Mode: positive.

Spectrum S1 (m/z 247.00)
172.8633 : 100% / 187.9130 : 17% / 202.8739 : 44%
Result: Reads as inorganic or metal-containing ion. Retention time: 24 s.

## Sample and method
Instrument: ABI Sciex 5600 TripleTOF
Study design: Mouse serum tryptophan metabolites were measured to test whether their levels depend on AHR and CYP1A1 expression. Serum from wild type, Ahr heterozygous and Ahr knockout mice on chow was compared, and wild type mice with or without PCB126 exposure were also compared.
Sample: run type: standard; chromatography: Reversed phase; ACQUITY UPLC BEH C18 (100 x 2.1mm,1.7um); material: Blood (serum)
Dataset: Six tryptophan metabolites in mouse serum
